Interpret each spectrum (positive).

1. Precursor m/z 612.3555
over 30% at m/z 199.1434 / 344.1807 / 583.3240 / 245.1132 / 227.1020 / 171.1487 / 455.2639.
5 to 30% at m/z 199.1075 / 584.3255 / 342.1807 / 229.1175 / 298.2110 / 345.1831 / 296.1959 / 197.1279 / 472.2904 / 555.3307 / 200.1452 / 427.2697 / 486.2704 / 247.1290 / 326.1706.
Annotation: Small ions: 171.1487 C9H19N2O+. Elutes at 312 s.

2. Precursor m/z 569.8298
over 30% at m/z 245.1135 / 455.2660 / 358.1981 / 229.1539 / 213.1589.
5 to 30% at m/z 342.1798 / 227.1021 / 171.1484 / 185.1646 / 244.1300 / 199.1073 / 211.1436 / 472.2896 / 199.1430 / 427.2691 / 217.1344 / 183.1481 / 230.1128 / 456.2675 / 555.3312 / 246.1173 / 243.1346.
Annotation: Small ions: 171.1484 C9H19N2O+. Elutes at 312 s.

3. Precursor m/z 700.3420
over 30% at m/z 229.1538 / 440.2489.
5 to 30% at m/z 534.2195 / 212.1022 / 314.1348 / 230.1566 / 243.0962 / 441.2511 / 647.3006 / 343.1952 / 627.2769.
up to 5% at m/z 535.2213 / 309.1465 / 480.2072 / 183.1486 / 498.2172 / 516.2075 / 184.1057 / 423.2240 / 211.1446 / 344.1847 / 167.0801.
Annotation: Unassigned. Elutes at 327 s.

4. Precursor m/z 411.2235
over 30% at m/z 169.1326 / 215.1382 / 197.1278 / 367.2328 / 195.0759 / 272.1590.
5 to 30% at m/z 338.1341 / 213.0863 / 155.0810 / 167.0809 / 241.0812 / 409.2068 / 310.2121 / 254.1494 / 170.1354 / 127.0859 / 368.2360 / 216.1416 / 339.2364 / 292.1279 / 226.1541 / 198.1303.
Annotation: Precursor loses CO2 to 367.2328. Small ions: 169.1326 C9H17N2O+, 167.0809 C8H11N2O2+, 155.0810 C7H11N2O2+, 127.0859 C6H11N2O+. Elutes at 329 s.

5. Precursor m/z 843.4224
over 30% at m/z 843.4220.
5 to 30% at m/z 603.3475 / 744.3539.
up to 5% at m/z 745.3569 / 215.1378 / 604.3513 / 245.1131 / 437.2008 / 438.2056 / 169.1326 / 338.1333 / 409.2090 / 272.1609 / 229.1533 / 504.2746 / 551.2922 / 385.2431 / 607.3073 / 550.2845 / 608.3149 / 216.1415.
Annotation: Best ion formula, uncertain: C38H60N8NaO12+. This ion alone may not settle the call. Confidence 0.71. Elutes at 329 s.
Peaks: 843.4220 precursor; 744.3539 C35H50N7O11+ (loss of C3H10NNaO); 229.1533 C11H21N2O3+; 215.1378 C10H19N2O3+; 169.1326 C9H17N2O+

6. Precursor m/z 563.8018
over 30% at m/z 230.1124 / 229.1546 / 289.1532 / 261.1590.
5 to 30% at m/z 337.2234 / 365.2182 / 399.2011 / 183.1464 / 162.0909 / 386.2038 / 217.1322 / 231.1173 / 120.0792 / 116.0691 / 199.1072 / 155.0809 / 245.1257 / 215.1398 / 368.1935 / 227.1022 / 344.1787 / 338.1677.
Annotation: Small ions: 155.0809 C7H11N2O2+. Elutes at 331 s.

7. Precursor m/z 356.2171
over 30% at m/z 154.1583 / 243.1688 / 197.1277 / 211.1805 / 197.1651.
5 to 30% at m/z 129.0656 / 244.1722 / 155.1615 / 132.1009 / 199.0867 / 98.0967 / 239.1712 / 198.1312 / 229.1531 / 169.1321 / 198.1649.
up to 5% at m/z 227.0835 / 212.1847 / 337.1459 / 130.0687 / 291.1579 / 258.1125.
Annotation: Best ion formula, uncertain: C17H30N3O5+. Confidence 0.66. Elutes at 335 s.
Peaks: 243.1688 C12H23N2O3+; 229.1531 C11H21N2O3+; 197.1277 C10H17N2O2+; 169.1321 C9H17N2O+; 154.1583 C10H20N+; 132.1009 C6H14NO2+; 129.0656 C5H9N2O2+; 98.0967 C6H12N+

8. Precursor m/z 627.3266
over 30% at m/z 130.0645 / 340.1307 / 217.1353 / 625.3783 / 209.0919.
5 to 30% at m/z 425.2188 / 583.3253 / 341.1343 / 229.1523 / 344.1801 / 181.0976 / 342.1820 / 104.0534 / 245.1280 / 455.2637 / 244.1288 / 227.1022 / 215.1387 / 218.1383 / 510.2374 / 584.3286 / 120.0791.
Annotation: Small ions: 130.0645 C9H8N+. Elutes at 335 s.

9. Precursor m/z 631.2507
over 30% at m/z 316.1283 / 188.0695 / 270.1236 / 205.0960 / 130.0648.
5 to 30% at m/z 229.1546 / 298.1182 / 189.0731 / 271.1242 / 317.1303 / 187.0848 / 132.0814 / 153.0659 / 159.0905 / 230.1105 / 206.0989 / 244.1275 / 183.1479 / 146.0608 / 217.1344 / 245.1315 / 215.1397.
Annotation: Best ion formula, uncertain: C32H35N6O8+. Confidence 0.83. Elutes at 339 s.
Peaks: 316.1283 C16H18N3O4+; 245.1315 C19H17+; 244.1275 C10H18N3O4+; 229.1546 C11H21N2O3+; 205.0960 C11H13N2O2+; 188.0695 C11H10NO2+; 187.0848 C11H11N2O+; 183.1479 C10H19N2O+; 159.0905 C10H11N2+; 153.0659 C7H9N2O2+; 130.0648 C9H8N+

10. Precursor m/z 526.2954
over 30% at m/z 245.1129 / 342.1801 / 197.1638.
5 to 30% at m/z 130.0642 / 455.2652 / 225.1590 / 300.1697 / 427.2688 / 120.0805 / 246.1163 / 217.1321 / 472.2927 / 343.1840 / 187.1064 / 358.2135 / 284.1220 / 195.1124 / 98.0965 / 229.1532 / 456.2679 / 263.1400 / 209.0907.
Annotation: Small ions: 130.0642 C9H8N+, 120.0805 C8H10N+, 98.0965 C6H12N+. Elutes at 342 s.

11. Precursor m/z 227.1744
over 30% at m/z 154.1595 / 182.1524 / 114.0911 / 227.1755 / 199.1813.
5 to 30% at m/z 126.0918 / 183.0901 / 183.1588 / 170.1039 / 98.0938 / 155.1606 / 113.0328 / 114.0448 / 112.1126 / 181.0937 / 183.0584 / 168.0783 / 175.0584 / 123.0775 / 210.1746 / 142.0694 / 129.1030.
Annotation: Best ion formula, uncertain: C12H23N2O2+. The call may need more than this one scan. Elutes at 342 s.

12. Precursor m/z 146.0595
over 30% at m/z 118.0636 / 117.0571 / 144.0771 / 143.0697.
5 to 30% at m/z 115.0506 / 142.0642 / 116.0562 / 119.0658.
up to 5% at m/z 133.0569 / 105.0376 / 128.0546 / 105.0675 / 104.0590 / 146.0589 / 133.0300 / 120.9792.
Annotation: The ion is C9H8NO+. This scan alone may not settle the call. Confidence 0.98. Elutes at 344 s.
Peaks: 146.0589 precursor; 118.0636 C8H8N+ (loss of CO); 117.0571 C8H7N+•

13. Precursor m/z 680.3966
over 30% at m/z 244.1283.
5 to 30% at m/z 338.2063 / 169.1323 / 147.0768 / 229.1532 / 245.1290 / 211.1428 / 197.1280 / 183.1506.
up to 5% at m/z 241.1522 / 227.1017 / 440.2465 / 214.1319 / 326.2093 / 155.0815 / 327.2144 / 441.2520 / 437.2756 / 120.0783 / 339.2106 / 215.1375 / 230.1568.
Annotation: Ion C32H54N7O9+, likely [M+H]+ of C32H53N7O9; structure open. Confidence 0.81. Elutes at 344 s.
Peaks: 440.2465 C20H34N5O6+; 229.1532 C11H21N2O3+; 214.1319 C13H16N3+; 211.1428 C11H19N2O2+; 197.1280 C10H17N2O2+; 169.1323 C9H17N2O+

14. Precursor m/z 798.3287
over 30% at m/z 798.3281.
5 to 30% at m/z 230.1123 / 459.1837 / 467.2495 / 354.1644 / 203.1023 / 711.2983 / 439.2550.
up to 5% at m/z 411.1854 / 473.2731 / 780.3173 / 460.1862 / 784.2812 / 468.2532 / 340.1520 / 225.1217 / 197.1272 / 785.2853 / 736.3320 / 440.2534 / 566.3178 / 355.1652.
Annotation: Precursor loses H2O to 780.3173. Elutes at 345 s.

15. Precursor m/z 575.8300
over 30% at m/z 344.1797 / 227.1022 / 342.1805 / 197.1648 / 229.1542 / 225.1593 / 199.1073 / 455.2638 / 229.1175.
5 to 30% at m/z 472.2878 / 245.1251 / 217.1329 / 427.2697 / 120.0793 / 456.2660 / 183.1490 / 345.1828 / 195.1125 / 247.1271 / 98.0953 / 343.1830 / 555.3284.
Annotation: Small ions: 120.0793 C8H10N+, 98.0953 C6H12N+. Elutes at 346 s.

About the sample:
Species: Cutibacterium acnes
Instrument: maXis
Study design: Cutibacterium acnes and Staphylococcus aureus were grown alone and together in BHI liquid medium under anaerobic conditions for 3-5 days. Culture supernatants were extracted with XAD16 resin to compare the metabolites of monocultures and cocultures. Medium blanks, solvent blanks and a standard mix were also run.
Sample: material: culture supernatant XAD16 extract; method: C18 reversed phase, ESI positive, maXis Q-TOF; setting: anaerobic culture; treatment: monoculture; medium: BHI liquid medium; strain: KPA171202
Title: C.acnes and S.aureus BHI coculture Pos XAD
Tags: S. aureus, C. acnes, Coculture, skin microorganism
